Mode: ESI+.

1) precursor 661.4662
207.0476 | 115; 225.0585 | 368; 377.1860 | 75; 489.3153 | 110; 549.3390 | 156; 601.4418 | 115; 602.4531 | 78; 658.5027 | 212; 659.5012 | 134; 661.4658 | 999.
Best ion formula, uncertain: C37H66NaO8+. RT 7.7 min.

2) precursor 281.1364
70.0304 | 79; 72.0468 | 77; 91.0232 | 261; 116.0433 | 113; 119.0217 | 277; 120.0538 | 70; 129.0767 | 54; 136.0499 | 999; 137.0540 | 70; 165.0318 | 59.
Best ion formula, uncertain: C11H17N6O3+. Estimated probability 0.65. RT 0.6 min.

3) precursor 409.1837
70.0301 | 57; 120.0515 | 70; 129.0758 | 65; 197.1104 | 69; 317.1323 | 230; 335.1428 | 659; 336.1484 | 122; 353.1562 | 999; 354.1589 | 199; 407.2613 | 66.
Best ion formula, uncertain: C19H30NaO8+. Some main peaks are unassigned, so the spectrum may be mixed. RT 4.8 min.

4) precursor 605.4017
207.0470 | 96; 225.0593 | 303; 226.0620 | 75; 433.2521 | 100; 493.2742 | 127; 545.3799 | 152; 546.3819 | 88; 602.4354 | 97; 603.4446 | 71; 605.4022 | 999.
Mass differences fit C2H4O2 to 545.3799. Formula: undetermined. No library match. RT 7.0 min.

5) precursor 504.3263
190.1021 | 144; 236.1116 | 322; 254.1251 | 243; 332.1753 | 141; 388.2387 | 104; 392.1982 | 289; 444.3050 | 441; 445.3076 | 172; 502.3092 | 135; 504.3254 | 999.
Mass differences fit C2H4O2 to 444.3050. Formula: undetermined. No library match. RT 6.1 min.

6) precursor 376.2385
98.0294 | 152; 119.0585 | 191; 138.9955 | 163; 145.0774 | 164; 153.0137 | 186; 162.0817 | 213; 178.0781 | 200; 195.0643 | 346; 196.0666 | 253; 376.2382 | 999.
Formula: undetermined. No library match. RT 5.6 min.

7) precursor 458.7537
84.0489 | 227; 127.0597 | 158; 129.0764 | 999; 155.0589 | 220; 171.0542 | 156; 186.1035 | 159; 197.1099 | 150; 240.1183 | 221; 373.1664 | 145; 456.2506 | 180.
Formula: undetermined. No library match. RT 1.1 min.

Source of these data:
Study organism: Skin microbe isolates
Mass spectrometer: impact HD
Preparation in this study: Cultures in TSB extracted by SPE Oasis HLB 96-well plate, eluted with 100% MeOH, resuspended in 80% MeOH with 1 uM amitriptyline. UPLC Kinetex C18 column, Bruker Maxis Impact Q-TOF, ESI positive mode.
Sample: setting: human skin isolate; medium: TSB; extract: SPE HLB, 100% MeOH elution; material: culture extract of skin isolate
Dataset: Human Skin Microbiome Isolates
Tags: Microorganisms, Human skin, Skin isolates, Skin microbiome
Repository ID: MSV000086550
